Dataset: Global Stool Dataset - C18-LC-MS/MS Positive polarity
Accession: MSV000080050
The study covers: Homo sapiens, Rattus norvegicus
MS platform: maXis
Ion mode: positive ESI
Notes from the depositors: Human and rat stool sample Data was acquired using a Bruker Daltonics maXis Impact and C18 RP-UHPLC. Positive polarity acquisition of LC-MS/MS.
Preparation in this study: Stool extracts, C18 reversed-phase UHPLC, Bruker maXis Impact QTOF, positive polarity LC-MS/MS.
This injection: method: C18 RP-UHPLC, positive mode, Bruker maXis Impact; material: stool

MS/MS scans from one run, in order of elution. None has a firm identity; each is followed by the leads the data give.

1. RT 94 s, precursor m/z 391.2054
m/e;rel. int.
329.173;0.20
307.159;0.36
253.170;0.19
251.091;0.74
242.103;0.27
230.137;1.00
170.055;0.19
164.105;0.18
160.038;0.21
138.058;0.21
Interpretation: C17H31N2O8+; most likely C17H30N2O8 as [M+H]+. No structure assigned. This scan alone may not settle the call.
Fragment ions: 160.038 = C9H6NO2+ | 164.105 = C10H14NO+ | 230.137 = C11H20NO4+ | 242.103 = C11H16NO5+ | 329.173 = C15H25N2O6+
Possible structures for C17H30N2O8 [M+H]+ (probability): 0.14 CC(C)CC(NCC(=O)C(O)C(O)C(O)CO)C(=O)N1CCCC1C(=O)O (in silico) | 0.86 none of these

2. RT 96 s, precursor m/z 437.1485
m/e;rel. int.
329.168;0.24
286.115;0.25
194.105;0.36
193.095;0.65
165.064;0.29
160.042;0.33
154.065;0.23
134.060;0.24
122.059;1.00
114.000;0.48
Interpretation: Ranked ion formulas (unconfirmed): C19H25N4O6S+ (score 0.11, explains 92%). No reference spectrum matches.

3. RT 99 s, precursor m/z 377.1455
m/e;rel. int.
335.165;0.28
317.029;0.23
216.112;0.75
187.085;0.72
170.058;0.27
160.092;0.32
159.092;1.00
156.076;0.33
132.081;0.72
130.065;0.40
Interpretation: Small ions: 132.081 C9H10N+. Ranked ion formulas (unconfirmed): C17H21N4O6+ (score 0.13, explains 71%). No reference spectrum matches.

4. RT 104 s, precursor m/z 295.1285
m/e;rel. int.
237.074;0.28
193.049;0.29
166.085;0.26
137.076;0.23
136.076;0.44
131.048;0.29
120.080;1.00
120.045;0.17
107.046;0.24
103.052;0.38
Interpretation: Tentative composition C14H19N2O5+. Class: Carboxylic acids and derivatives.
Fragment ions: 107.046 = C2H7N2O3+ | 120.045 = C7H6NO+ | 120.080 = C8H10N+ | 131.048 = C9H7O+ | 136.076 = C8H10NO+ | 166.085 = C9H12NO2+ | 193.049 = C10H9O4+ | 237.074 = C12H13O5+
Possible structures for C14H18N2O5 [M+H]+ (probability): 0.26 Glutamylphenylalanine, NC(CCC(=O)NC(Cc1ccccc1)C(=O)O)C(=O)O | 0.05 Gaburedin A, O=C(O)CCCNC(=O)NC(Cc1ccccc1)C(=O)O | 0.69 none of these

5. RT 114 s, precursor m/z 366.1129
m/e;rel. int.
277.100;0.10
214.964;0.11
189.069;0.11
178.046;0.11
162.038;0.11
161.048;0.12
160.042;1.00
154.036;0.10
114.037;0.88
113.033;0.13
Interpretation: Tentatively Amoxicillin, CC1(C)SC2C(NC(=O)C(N)c3ccc(O)cc3)C(=O)N2C1C(=O)O or a related isomer (C16H19N3O5S, [M+H]+).
Fragment ions: 113.033 = C4H5N2O2+ | 114.037 = C5H8NS+ | 160.042 = C6H10NO2S+ | 178.046 = C4H8N3O5+ | 277.100 = C14H17N2O2S+

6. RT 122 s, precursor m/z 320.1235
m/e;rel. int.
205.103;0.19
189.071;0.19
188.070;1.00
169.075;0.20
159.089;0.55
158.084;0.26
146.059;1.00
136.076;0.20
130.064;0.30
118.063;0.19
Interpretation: Tentative composition C15H18N3O5+.
Fragment ions: 130.064 = C9H8N+ | 136.076 = C8H10NO+ | 146.059 = C9H8NO+ | 169.075 = C11H9N2+ | 188.070 = C11H10NO2+
Possible structures for C15H17N3O5 [M+H]+ (probability): 0.14 aspartyltryptophan, NC(CC(=O)O)C(=O)NC(Cc1c[nH]c2ccccc12)C(=O)O | 0.11 O=C(CCC(=O)NC(Cc1c[nH]c2ccccc12)C(=O)O)NO | 0.07 NC(CC(=O)NC(Cc1c[nH]c2ccccc12)C(=O)O)C(=O)O | 0.06 COC(=O)NCC(=O)NC(Cc1c[nH]c2ccccc12)C(=O)O | 0.06 Tryptophyl-Aspartate, NC(Cc1c[nH]c2ccccc12)C(=O)NC(CC(=O)O)C(=O)O | 0.56 none of these

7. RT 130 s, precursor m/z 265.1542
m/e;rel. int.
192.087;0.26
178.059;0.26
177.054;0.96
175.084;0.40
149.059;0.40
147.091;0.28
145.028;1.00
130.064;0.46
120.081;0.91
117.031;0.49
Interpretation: Tentatively Feruloylputrescine, COc1cc(C=CC(=O)NCCCCN)ccc1O or a related isomer (C14H20N2O3, [M+H]+).
Fragment ions: 120.081 = C8H10N+ | 130.064 = C9H8N+ | 145.028 = C9H5O2+ | 147.091 = C9H11N2+ | 149.059 = C9H9O2+ | 177.054 = C10H9O3+
Possible structures for C14H20N2O3 [M+H]+ (probability): 0.44 Feruloylputrescine, COc1cc(C=CC(=O)NCCCCN)ccc1O | 0.16 COc1ccc(C=CC(=O)NCCCCN)cc1O | 0.40 none of these

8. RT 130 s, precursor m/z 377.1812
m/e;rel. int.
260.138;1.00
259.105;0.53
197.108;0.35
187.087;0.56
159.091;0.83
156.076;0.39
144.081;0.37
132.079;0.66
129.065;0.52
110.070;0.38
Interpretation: Tentative composition C18H25N4O5+.
Fragment ions: 110.070 = C5H8N3+ | 129.065 = C5H9N2O2+ | 132.079 = C9H10N+ | 144.081 = C10H10N+ | 156.076 = C6H10N3O2+ | 159.091 = C10H11N2+ | 187.087 = C11H11N2O+ | 197.108 = C13H13N2+ | 260.138 = C14H18N3O2+
Possible structures for C18H24N4O5 [M+H]+ (probability): 0.19 CC(NC(=O)C(Cc1c[nH]c2ccccc12)NC(=O)C(N)C(C)O)C(=O)O | 0.06 CC(NC(=O)C(NC(=O)C(N)Cc1c[nH]c2ccccc12)C(C)O)C(=O)O | 0.03 CC(NC(=O)C(CCO)NC(=O)C(N)Cc1c[nH]c2ccccc12)C(=O)O (in silico) | 0.72 none of these

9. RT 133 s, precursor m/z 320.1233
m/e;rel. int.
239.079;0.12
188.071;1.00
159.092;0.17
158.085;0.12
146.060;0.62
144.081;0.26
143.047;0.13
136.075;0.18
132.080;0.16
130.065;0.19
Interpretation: Tentatively aspartyltryptophan, NC(CC(=O)O)C(=O)NC(Cc1c[nH]c2ccccc12)C(=O)O or a related isomer (C15H17N3O5, [M+H]+).
Fragment ions: 130.065 = C9H8N+ | 132.080 = C9H10N+ | 136.075 = C8H10NO+ | 144.081 = C10H10N+ | 146.060 = C9H8NO+ | 159.092 = C10H11N2+ | 188.071 = C11H10NO2+ | 239.079 = C14H11N2O2+
Possible structures for C15H17N3O5 [M+H]+ (probability): 0.58 aspartyltryptophan, NC(CC(=O)O)C(=O)NC(Cc1c[nH]c2ccccc12)C(=O)O | 0.04 NC(CC(=O)NC(Cc1c[nH]c2ccccc12)C(=O)O)C(=O)O | 0.38 none of these

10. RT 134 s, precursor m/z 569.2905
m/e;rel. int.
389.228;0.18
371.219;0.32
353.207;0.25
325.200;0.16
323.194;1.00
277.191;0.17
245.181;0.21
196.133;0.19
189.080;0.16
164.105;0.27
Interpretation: Precursor loses C6H12O6 to 389.228, C12H20O10 to 245.181. No formula scored well. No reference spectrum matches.

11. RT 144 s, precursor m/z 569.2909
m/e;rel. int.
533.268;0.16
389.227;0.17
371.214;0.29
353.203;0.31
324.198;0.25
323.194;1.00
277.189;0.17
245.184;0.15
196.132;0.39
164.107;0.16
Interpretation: Precursor loses 2 H2O to 533.268, C6H12O6 to 389.227, C12H20O10 to 245.184. No formula scored well. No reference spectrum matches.

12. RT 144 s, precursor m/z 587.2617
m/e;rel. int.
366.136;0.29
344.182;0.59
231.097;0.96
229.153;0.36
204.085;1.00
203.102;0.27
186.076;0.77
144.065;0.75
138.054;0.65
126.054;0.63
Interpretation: No formula scored well. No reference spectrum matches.

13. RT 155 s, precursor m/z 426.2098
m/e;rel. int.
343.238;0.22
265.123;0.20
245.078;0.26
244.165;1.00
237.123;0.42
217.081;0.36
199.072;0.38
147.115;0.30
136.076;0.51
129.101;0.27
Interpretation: No formula scored well. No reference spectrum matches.

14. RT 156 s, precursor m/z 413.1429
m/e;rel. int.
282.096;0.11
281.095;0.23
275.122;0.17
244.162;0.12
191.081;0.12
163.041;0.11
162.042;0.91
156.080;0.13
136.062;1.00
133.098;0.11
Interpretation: Tentatively N6-Threonylcarbamoyladenosine, CC(O)C(NC(=O)Nc1ncnc2c1ncn2C1OC(CO)C(O)C1O)C(=O)O (C15H20N6O8, [M+H]+). Class: Purine nucleosides.
Fragment ions: 133.098 = C5H13N2O2+ | 156.080 = C11H10N+ | 162.042 = C6H4N5O+ | 191.081 = C10H11N2O2+ | 281.095 = C9H17N2O8+
Possible structures for C15H20N6O8 [M+H]+ (probability): 0.66 N6-Threonylcarbamoyladenosine, CC(O)C(NC(=O)Nc1ncnc2c1ncn2C1OC(CO)C(O)C1O)C(=O)O | 0.34 none of these

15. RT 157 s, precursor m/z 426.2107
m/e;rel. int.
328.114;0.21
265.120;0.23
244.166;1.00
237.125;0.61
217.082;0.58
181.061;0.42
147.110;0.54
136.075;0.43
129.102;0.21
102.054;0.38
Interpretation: Small ions: 102.054 C4H8NO2+. No formula scored well. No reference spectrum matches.
